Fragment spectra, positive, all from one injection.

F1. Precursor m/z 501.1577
501.158 100 precursor
373.037 1
369.115 4 C15H22NaO9+ (C5H8O4 lost)
318.088 1
317.084 23 C11H18NaO9+ (C9H12O4 lost)
297.834 1
275.076 1
229.068 1 C8H14NaO6+
207.063 1 C9H12NaO4+
206.054 6 C9H11NaO4+•
140.068 3
138.063 1
137.060 12 C8H9O2+
127.036 1
71.043 1
Interpretation: [M+Na]+ of C20H30O13; a weak lead is COc1cc(OC)c(OC2OC(COC3OCC(O)(CO)C3O)C(O)C(O)C2O)c(OC)c1 or something close to it. (p = 0.51). RT 0.6 min.

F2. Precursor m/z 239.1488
239.148 11 precursor
203.091 8
195.123 9 C8H19O5+ (C2H4O lost)
177.112 5 C8H17O4+ (piece *CCOCCOCCOCCO)
163.075 3
151.096 4
147.065 2
133.086 42 C6H13O3+ (piece *CCOCCOCCO)
129.055 3
111.044 3
107.070 4 C4H11O3+ (piece *OCCOCCO)
105.033 2
101.060 3
90.063 2
89.060 100 C4H9O2+ (piece *CCOCCO)
Interpretation: Likely pentaethylene glycol, OCCOCCOCCOCCOCCO (C10H22O6, [M+H]+). (p = 0.88). RT 0.6 min.
Structure candidates for C10H22O6 [M+H]+, most likely first: pentaethylene glycol, OCCOCCOCCOCCOCCO: 0.88 | none of these: 0.12

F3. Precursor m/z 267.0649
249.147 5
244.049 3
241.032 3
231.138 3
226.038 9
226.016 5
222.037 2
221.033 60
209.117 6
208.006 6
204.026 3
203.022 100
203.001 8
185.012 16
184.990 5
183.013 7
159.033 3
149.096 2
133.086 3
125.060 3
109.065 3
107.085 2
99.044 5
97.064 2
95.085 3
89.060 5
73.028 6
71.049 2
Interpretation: Small ions: 99.044 C5H7O2+, 89.060 C4H9O2+, 73.028 C3H5O2+. No formula scored well. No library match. RT 0.6 min.

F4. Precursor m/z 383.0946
383.093 100 precursor
342.981 2
336.929 4
318.919 9
252.072 8
250.127 2
233.894 2
225.005 2
221.078 11 C10H14NaO4+ (C5H6O6 lost)
221.043 13 C9H10NaO5+ (C6H10O5 lost)
220.071 9 C10H13NaO4+•
207.044 3
203.023 8
189.899 2
185.042 33 C6H10NaO5+ (C9H10O5 lost)
181.084 2 C8H14NaO3+
140.068 3
Interpretation: Ion formula probably C15H20NaO10+. This scan alone may not settle the call. (p = 0.88). RT 0.6 min.
Structure candidates for C15H20O10 [M+Na]+, most likely first: Glucosyringic acid, COc1cc(C(=O)O)cc(OC)c1OC1OC(CO)C(O)C(O)C1O: 0.04 | Benzoic acid + 1O, 2MeO, O-Hex, COc1cc(C(=O)OC2OC(CO)C(O)C(O)C2O)cc(OC)c1O: 0.03 | COc1cc(C(=O)OC2C(O)C(O)C(O)C(O)C2O)cc(OC)c1O: 0.03 | none of these: 0.90

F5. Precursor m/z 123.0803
123.080 69 precursor
112.039 9
105.070 6 C8H9+ (H2O lost)
105.033 5
96.089 2
96.081 3
96.052 4
96.044 23
95.085 30 C7H11+ (CO lost)
95.049 100 C6H7O+ (C2H4 lost)
93.070 4
88.023 3
81.070 21 C6H9+ (C2H2O lost)
81.045 2
81.034 3
80.049 14
79.054 16 C6H7+ (C2H4O lost)
79.018 5 C5H3O+ (C3H8 lost)
68.050 4
67.054 27 C5H7+ (C3H4O lost)
55.018 3
53.039 4 C4H5+ (C4H6O lost)
Interpretation: C8H11O+; most likely C8H10O as [M+H]+. No structure assigned. (p = 0.85). RT 0.6 min.

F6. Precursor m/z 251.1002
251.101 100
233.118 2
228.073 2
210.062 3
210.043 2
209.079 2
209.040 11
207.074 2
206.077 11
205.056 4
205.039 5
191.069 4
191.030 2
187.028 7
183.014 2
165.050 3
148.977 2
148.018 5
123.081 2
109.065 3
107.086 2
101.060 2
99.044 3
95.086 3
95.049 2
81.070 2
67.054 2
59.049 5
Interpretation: Ion formula C10H16N2NaO4+; adduct and structure open. This ion alone may not settle the call. RT 0.7 min.

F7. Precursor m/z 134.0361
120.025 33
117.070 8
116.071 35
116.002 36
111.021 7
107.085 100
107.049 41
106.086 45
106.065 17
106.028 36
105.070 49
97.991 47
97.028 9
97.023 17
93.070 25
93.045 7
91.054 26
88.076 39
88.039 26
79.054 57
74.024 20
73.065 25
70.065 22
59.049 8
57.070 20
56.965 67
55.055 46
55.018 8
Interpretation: Small ions: 73.065 C4H9O+, 70.065 C4H8N+, 59.049 C3H7O+, 57.070 C4H9+, 55.055 C4H7+, 55.018 C3H3O+. Often a marker: 70.065 (proline immonium); isomers are possible. No formula scored well. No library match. RT 0.7 min.

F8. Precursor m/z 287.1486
263.993 11
246.986 2
246.007 5
245.982 14
242.011 6
241.002 2
222.991 3
218.995 4
217.075 2
214.144 4
202.964 3
201.992 5
194.996 3
182.154 3
176.985 3
175.005 3
171.981 5
161.961 2
151.977 4
114.063 4
113.060 100 C6H9O2+ (C8H14O4 lost)
90.948 3
87.044 4
72.937 2
70.065 3
69.034 8 C4H5O+
60.056 2
55.935 4
Interpretation: C14H23O6+; most likely C14H22O6 as [M+H]+. No structure assigned. (p = 0.77). RT 0.7 min.
Structure candidates for C14H22O6 [M+H]+, most likely first: C=C(C)C(=O)OCCOCCOCCOC(=O)C(=C)C: 0.44 | none of these: 0.56

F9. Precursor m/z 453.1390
413.262 2
291.086 14 C15H15O6+ (C6H10O5 lost)
207.065 7 C11H11O4+
165.055 20 C9H9O3+
163.039 5 C9H7O3+
151.039 4 C8H7O3+
147.044 11 C9H7O2+
140.042 5
139.039 100 C7H7O3+
123.044 45 C7H7O2+
85.028 5 C4H5O2+
Interpretation: [M+H]+ of C21H24O11; a weak lead is Catechin 7-O-glucopyranoside, OCC1OC(Oc2cc(O)c3c(c2)OC(c2ccc(O)c(O)c2)C(O)C3)C(O)C(O)C1O or something close to it. (p = 0.50). RT 0.7 min.
Structure candidates for C21H24O11 [M+H]+, most likely first: Catechin 7-O-glucopyranoside, OCC1OC(Oc2cc(O)c3c(c2)OC(c2ccc(O)c(O)c2)C(O)C3)C(O)C(O)C1O: 0.50 | Catechin-5-O-glucoside, OCC1OC(Oc2cc(O)cc3c2CC(O)C(c2ccc(O)c(O)c2)O3)C(O)C(O)C1O: 0.17 | Catechin 4'-O-glucopyranoside, OCC1OC(Oc2ccc(C3Oc4cc(O)cc(O)c4CC3O)cc2O)C(O)C(O)C1O: 0.07 | Catechin 3'-glucoside, OCC1OC(Oc2cc(C3Oc4cc(O)cc(O)c4CC3O)ccc2O)C(O)C(O)C1O: 0.05 | none of these: 0.21

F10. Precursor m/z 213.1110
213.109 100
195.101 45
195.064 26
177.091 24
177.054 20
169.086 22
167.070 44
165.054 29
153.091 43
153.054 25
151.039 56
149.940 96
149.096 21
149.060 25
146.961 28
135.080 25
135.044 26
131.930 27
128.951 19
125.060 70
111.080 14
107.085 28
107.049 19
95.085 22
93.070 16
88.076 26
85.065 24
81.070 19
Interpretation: Precursor loses H2O to 195.101, 2 H2O to 177.091, C2H6O to 167.070, C2H4O2 to 153.091. Small ions: 153.091 C9H13O2+, 153.054 C8H9O3+, 149.096 C10H13O+, 135.080 C9H11O+, 125.060 C7H9O2+, 111.080 C7H11O+, 107.085 C8H11+, 107.049 C7H7O+, 95.085 C7H11+, 93.070 C7H9+, 88.076 C4H10NO+, 85.065 C5H9O+, 81.070 C6H9+. No formula scored well. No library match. RT 0.7 min.

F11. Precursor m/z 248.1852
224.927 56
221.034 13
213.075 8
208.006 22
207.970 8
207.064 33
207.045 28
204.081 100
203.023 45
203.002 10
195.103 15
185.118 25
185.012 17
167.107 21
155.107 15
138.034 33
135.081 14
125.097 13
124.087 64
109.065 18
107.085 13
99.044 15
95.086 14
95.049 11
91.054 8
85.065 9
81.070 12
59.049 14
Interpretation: Ion formula probably C12H26NO4+. Some main peaks are unassigned, so the spectrum may be mixed. RT 0.7 min.

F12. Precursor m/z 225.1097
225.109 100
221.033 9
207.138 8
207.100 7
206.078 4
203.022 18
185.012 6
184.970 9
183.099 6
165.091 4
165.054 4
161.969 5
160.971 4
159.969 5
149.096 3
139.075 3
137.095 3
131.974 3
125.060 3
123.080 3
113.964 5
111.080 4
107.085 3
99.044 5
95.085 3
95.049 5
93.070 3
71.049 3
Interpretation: Ion formula probably C10H18NaO4+. This scan alone may not settle the call. RT 0.7 min.

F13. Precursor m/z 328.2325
328.231 3 precursor
304.981 3
285.129 3
284.178 3
283.175 89 C12H27O7+ (C2H7N lost)
282.882 7
264.873 8
260.990 13
248.071 3
242.979 4
239.148 3
207.044 9
177.112 24 C8H17O4+ (C6H17NO3 lost)
159.082 9
140.069 2
137.059 3
133.086 69 C6H13O3+ (C8H21NO4 lost)
127.074 2
115.056 3
109.101 2
107.070 3
103.075 3
103.039 17 C4H7O3+
99.044 3
95.086 2
90.063 2
89.060 100 C4H9O2+
87.044 4
Interpretation: Tentatively CCOCCOCCOCCOCCOCCOCCO (C14H30O7, [M+NH4]+). (p = 0.59). RT 0.7 min.
Structure candidates for C14H30O7 [M+NH4]+, most likely first: CCOCCOCCOCCOCCOCCOCCO: 0.59 | none of these: 0.41

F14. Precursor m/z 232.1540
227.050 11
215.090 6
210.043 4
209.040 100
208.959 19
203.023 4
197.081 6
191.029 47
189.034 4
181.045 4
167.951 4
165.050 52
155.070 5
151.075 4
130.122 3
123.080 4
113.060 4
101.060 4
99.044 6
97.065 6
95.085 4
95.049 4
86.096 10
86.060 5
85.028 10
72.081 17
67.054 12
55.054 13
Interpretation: Ion formula C11H22NO4+; adduct and structure open. This scan alone may not settle the call. Some main peaks are unassigned, so the spectrum may be mixed. RT 0.7 min.

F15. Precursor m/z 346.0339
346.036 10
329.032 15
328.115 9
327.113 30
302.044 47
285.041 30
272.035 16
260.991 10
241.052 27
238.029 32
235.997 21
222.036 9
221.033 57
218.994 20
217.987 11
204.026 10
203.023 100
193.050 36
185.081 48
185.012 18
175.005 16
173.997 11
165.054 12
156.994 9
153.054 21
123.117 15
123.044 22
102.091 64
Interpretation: Reads as metal adduct ion. (p = 0.67). RT 0.7 min.

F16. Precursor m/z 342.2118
320.003 2
299.107 2
297.155 21 C12H25O8+ (C2H7N lost)
279.143 3
269.160 3
259.027 2
221.033 7
218.995 9
215.036 25
203.022 10
181.049 55 C9H9O4+ (C5H23NO4 lost)
177.112 2
175.005 3
163.075 100 C10H11O2+ (C4H21NO6 lost)
133.086 9 C6H13O3+
131.070 2
125.096 3
105.033 66 C7H5O+
103.039 21 C4H7O3+
89.060 17 C4H9O2+
87.044 9 C4H7O2+
73.028 2
57.034 2
Interpretation: C14H32NO8+; most likely C14H28O8 as [M+NH4]+. No structure assigned. This scan alone may not settle the call. (p = 0.82). RT 0.8 min.
Structure candidates for C14H28O8 [M+NH4]+, most likely first: CCOC(=O)COCCOCCOCCOCCOCCO: 0.10 | none of these: 0.90

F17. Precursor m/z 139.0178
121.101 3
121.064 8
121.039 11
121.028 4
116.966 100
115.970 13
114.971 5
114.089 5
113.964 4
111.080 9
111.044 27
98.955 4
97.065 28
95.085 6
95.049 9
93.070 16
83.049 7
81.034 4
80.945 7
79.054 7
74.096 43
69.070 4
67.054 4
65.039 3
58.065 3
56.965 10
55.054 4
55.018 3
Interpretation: No formula scored well. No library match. RT 0.8 min.

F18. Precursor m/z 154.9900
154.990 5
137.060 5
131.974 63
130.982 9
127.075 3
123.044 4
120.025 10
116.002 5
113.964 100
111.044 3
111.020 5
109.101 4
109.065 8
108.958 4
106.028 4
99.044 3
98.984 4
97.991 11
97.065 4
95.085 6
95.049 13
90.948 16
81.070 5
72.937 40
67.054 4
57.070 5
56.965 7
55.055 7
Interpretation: Reads as inorganic or metal-containing ion. (p = 0.80). RT 0.8 min.

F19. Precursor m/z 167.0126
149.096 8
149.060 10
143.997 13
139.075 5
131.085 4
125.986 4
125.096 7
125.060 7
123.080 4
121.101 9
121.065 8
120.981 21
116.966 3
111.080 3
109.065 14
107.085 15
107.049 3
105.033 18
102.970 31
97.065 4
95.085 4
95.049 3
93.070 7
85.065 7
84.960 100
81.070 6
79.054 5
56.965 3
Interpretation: Reads as inorganic or metal-containing ion. This scan alone may not settle the call. (p = 0.78). RT 0.8 min.

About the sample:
Source given for the study: built environment
Acquired on: Q Exactive
Study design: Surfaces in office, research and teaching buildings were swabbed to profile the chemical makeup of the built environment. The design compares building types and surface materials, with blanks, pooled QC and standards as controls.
Run details: method: C18 positive ESI Q Exactive Plus; setting: research building; surface location: WomensRestroom_DoorHandle; material: both metal part and wood surrounding (darkish area) surface swab; extract: 50% ethanol
Project: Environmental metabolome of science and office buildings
Tags: built environment
